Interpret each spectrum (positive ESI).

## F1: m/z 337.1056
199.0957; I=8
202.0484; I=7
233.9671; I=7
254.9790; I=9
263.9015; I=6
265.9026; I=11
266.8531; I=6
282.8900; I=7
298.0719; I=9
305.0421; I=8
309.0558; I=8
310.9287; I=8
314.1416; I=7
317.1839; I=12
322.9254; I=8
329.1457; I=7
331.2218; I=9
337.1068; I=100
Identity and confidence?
Ion formula probably C18H18NaO5+. This ion alone may not settle the call. It comes off at 0.5 min.

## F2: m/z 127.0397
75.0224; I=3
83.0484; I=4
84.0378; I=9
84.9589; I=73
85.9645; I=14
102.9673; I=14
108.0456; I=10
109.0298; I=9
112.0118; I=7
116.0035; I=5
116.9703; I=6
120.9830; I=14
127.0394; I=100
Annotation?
Reads as inorganic or metal-containing ion. It comes off at 0.6 min.

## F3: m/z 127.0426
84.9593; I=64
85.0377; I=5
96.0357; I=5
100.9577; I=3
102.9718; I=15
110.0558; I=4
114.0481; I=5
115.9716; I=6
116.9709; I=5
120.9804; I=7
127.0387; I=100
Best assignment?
Reads as inorganic or metal-containing ion. It comes off at 0.7 min.

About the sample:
Organism: Homo sapiens
Mass spectrometer: impact
Study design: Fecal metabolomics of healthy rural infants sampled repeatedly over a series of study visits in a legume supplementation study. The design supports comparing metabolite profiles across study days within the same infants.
Run details: time: day 12; material: feces; clinical group: healthy; extract: ethanol-water (9:1); method: C18 reverse phase, ESI positive, Maxis Impact HD
Project: Malawi Legume Study
Tags: Stool, metabolomics
